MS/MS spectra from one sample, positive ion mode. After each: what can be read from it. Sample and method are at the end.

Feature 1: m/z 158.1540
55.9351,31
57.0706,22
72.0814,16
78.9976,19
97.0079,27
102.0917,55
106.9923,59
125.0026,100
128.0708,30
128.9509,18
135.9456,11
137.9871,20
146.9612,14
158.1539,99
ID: Precursor loses C4H8 to 102.0917. Fragments: 102.0917 C5H12NO+, 72.0814 C4H10N+, 57.0706 C4H9+. Tentative composition C9H20NO+. Much of the strong signal is not assigned to this ion. tR 337 s.

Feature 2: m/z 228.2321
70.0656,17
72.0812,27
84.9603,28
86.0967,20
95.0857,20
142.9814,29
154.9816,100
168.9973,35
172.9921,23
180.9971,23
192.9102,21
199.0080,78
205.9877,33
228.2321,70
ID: Tentative composition C14H30NO+. The call may need more than this one scan. Much of the strong signal is not assigned to this ion. tR 31 s.

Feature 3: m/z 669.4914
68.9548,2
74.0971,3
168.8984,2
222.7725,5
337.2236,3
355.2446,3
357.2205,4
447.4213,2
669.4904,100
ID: Tentative composition C36H70NaO9+. A better scan would help confirm this. tR 494 s.

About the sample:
Mass spectrometer: Q Exactive HF
Run type: blank
Study: Tuebingen Forest Soil Meta-Metabolome
